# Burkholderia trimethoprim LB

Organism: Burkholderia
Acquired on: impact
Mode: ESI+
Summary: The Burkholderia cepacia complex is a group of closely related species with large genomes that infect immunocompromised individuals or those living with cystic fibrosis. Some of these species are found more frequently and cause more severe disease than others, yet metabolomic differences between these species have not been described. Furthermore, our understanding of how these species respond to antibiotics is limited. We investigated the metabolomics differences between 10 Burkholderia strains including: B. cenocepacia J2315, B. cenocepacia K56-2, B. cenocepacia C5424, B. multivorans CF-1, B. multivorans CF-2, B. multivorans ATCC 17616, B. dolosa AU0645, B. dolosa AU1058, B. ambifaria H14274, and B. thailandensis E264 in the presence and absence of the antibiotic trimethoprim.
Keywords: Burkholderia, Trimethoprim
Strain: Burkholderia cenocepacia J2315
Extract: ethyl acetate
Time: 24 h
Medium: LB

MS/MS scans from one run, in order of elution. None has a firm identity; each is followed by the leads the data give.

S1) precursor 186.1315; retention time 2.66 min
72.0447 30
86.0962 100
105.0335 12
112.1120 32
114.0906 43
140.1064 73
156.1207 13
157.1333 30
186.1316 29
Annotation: Ion C9H17N2O2+, likely [M+H]+ of C9H16N2O2; structure open. What was isolated is the M+1 isotope of that ion. (p = 0.71)

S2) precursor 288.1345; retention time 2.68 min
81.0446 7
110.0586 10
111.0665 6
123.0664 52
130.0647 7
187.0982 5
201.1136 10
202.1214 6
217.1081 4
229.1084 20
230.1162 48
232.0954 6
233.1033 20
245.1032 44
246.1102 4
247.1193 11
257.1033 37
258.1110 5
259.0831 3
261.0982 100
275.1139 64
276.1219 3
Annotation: Small ions: 130.0647 C9H8N+, 123.0664 C5H7N4+, 111.0665 C4H7N4+, 81.0446 C4H5N2+.

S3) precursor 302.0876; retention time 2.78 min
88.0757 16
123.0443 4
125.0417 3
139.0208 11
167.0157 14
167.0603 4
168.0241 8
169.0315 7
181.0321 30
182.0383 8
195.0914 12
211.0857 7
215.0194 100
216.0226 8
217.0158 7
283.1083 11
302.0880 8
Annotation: Ion C13H20NO3S2+, likely [M+H]+ of C13H19NO3S2; structure open. (p = 0.73).
Assigned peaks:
  88.0757: C4H10NO+
  139.0208: C7H7OS+
  167.0157: C8H7O2S+
  169.0315: C8H9O2S+
  181.0321: C9H9O2S+
  215.0194: C9H11O2S2+ (C4H9NO lost)
  302.0880: C13H20NO3S2+ precursor

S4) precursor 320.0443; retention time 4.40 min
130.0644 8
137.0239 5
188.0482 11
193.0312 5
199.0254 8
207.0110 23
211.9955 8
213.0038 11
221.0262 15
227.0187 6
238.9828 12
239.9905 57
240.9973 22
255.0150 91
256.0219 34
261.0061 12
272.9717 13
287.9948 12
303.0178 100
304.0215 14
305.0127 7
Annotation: Precursor loses NH3 to 303.0178. Small ions: 130.0644 C9H8N+.

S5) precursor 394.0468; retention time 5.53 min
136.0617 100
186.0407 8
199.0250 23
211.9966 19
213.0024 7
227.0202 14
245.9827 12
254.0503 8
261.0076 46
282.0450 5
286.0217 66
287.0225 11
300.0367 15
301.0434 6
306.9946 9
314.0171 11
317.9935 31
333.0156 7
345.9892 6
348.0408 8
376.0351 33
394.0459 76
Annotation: Probably not a sample metabolite as such: iron adduct ion, FeC15H18N2O7+. (p = 0.59)

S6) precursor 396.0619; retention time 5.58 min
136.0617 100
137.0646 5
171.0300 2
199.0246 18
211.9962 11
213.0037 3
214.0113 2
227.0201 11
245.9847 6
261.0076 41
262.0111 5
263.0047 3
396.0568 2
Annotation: Small ions: 136.0617 C5H6N5+. Often a marker: 136.0617 (protonated adenine); isomers are possible. Tentative formulas, best first: C14H16N5O5P2+ (score 0.16, explains 92%).

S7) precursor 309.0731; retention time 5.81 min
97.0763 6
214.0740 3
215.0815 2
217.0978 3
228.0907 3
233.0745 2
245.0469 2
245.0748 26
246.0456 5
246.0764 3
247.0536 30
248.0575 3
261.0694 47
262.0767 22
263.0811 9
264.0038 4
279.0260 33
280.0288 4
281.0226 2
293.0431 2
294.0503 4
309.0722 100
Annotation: Precursor loses CH4S to 261.0694. Small ions: 97.0763 C5H9N2+. Tentative formulas, best first: C14H17N2O2S2+ (score 0.47, explains 69%).

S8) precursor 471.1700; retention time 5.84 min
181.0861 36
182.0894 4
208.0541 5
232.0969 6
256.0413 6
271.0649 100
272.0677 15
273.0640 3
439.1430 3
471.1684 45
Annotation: Best ion formula, uncertain: C23H27N4O5S+. (p = 0.69).
Assigned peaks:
  181.0861: C10H13O3+
  208.0541: C9H10N3OS+
  232.0969: C13H14NO3+
  271.0649: C13H11N4OS+
  471.1684: C23H27N4O5S+ precursor

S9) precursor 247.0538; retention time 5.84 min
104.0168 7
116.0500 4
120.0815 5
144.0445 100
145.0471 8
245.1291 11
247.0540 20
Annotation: Ion C12H11N2O2S+, likely [M+H]+ of C12H10N2O2S; structure open. (p = 0.87).
Assigned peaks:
  104.0168: C3H6NOS+
  116.0500: C8H6N+
  144.0445: C9H6NO+
  247.0540: C12H11N2O2S+ precursor

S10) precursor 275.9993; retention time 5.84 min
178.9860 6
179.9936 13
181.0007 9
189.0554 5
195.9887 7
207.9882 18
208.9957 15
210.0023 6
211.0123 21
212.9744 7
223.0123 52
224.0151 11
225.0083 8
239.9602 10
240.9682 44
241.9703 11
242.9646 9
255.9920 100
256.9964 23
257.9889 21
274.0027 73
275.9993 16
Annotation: Ion C10H12NO2S3+, likely [M+H]+ of C10H11NO2S3; structure open. What was isolated is the M+2 isotope of that ion. (p = 0.75)

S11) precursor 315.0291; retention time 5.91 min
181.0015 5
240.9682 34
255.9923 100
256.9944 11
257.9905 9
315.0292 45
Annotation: Tentatively 7-hydroxy-5,8-bis(methylsulanyl)-4H-1,4-benzothiazin-3-one, CSc1cc(O)c(SC)c2c1NC(=O)CS2 or a related isomer (C10H11NO2S3, [M+CH3CN+H]+). This ion alone may not settle the call. (p = 0.52).
Assigned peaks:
  240.9682: C9H7NOS3+•
  255.9923: C10H10NOS3+ (C2H5NO lost)
  315.0292: C12H15N2O2S3+ precursor

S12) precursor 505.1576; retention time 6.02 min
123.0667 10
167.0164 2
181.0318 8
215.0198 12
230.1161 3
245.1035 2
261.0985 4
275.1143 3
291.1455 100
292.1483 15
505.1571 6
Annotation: Tentative formulas, best first: C23H29N4O5S2+ (score 0.10, explains 100%).

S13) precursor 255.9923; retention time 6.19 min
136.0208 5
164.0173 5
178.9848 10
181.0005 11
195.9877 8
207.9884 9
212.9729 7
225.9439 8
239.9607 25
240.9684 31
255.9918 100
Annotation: Best ion formula, uncertain: C10H10NOS3+. (p = 0.70).
Assigned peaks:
  136.0208: C7H6NS+
  178.9848: C8H5NS2+•
  181.0005: C8H7NS2+•
  195.9877: C8H6NOS2+ (C2H4S lost)
  207.9884: C9H6NOS2+ (CH4S lost)
  212.9729: C8H7NS3+•
  239.9607: C9H6NOS3+ (CH4 lost)
  240.9684: C9H7NOS3+•
  255.9918: C10H10NOS3+ precursor
Chance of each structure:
  0.05 CSC1=C(SC)C(=S)c2cc[nH]c2C1=O as [M+H]+ (in silico)
  0.05 7-hydroxy-5,8-bis(methylsulanyl)-4H-1,4-benzothiazin-3-one, CSc1cc(O)c(SC)c2c1NC(=O)CS2 as [M+H-H2O]+
  0.90 other

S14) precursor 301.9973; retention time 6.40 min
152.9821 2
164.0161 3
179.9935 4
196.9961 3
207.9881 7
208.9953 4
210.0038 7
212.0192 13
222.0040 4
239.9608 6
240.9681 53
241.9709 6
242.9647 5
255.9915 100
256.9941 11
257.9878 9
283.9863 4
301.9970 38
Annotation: Reads as metal adduct ion. (p = 0.57)

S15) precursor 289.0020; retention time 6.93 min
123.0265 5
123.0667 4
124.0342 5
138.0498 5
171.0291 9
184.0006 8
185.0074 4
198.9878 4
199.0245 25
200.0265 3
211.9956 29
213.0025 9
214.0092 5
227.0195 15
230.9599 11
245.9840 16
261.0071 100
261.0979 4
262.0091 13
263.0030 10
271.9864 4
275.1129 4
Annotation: Ion C11H13O3S3+, likely [M+H]+ of C11H12O3S3; structure open. (p = 0.84).
Assigned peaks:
  123.0265: C7H7S+
  171.0291: C8H11S2+
  198.9878: C8H7O2S2+ (C3H6OS lost)
  199.0245: C9H11OS2+ (C2H2O2S lost)
  211.9956: C9H8O2S2+•
  227.0195: C10H11O2S2+ (CH2OS lost)
  230.9599: C8H7O2S3+ (C3H6O lost)
  245.9840: C9H10O2S3+•
  261.0071: C10H13O2S3+ (CO lost)
Chance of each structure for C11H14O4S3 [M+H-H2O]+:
  0.11 CSc1c(O)c(SC)c(SC)c(O)c1CC(=O)O
  0.89 other

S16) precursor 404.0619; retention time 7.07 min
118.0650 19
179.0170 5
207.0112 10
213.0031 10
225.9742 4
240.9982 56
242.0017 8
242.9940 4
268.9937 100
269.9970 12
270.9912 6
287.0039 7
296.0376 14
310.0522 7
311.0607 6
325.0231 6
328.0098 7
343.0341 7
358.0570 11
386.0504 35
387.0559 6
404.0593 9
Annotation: Best ion formula, uncertain: C19H18NO5S2+. (p = 0.66).
Assigned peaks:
  118.0650: C8H8N+
  207.0112: C10H7O3S+
  213.0031: C9H9O2S2+
  240.9982: C10H9O3S2+
  242.9940: C13H7OS2+
  268.9937: C11H9O4S2+
  287.0039: C11H11O5S2+
  296.0376: C16H10NO3S+
  310.0522: C17H12NO3S+ (C2H6O2S lost)
  328.0098: C16H10NO3S2+ (C3H8O2 lost)
  358.0570: C18H16NO3S2+ (CH2O2 lost)
  386.0504: C19H16NO4S2+ (H2O lost)
  404.0593: C19H18NO5S2+ precursor

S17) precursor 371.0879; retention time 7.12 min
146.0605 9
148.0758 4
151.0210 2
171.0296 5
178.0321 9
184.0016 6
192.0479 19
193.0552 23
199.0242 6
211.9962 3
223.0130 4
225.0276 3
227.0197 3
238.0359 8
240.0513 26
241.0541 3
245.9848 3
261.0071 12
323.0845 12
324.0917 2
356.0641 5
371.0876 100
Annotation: Precursor loses CH4S to 323.0845. Tentative formulas, best first: C19H19N2O2S2+ (score 0.50, explains 84%).

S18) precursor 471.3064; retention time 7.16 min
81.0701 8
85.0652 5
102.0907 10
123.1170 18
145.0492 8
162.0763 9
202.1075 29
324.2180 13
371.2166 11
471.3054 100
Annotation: Tentative formulas, best first: C24H43N2O7+ (score 0.68, explains 100%). Under C24H43N2O7+: assigned ions: 371.2166 C18H31N2O6+, 202.1075 C9H16NO4+, 162.0763 C6H12NO4+, 145.0492 C6H9O4+, 123.1170 C9H15+, 102.0907 C5H12NO+, 85.0652 C5H9O+, 81.0701 C6H9+.

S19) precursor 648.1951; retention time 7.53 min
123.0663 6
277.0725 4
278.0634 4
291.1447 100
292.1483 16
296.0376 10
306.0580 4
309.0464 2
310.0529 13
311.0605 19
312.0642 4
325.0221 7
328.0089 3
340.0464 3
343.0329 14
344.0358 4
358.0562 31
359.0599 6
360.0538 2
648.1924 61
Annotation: Best ion formula, uncertain: C32H34N5O6S2+. (p = 0.50).
Assigned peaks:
  123.0663: C5H7N4+
  648.1924: C32H34N5O6S2+ precursor

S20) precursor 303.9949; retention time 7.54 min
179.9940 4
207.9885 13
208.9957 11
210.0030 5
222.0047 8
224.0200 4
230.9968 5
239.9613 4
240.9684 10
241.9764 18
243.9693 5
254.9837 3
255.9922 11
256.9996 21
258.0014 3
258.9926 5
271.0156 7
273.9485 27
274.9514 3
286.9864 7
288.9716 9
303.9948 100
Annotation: Precursor loses CH4S to 255.9922. Tentative formulas, best first: C12H12Cl2NO2S+ (score 0.09, explains 66%).

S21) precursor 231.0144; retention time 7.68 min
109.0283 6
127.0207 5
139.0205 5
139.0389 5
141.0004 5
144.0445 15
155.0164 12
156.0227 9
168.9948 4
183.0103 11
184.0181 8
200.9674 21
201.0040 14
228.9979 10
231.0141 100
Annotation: Ion C9H11O3S2+, likely [M+H]+ of C9H10O3S2; structure open. A better scan would help confirm this. (p = 0.79).
Assigned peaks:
  109.0283: C6H5O2+
  127.0207: C6H7OS+
  139.0205: C7H7OS+ (C2H4O2S lost)
  139.0389: C7H7O3+ (C2H4S2 lost)
  141.0004: C6H5O2S+ (C3H6OS lost)
  155.0164: C7H7O2S+ (C2H4OS lost)
  168.9948: C7H5O3S+ (C2H6S lost)
  183.0103: C8H7O3S+ (CH4S lost)
  184.0181: C8H8O3S+•
  200.9674: C7H5O3S2+ (C2H6 lost)
  201.0040: C8H9O2S2+ (CH2O lost)
  231.0141: C9H11O3S2+ precursor

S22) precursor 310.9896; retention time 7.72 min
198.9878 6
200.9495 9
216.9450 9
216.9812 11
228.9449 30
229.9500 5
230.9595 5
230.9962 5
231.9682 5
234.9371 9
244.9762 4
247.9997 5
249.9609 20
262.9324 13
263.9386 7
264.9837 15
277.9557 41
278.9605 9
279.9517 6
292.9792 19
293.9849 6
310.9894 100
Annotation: Reads as inorganic or metal-containing ion. (p = 0.80)
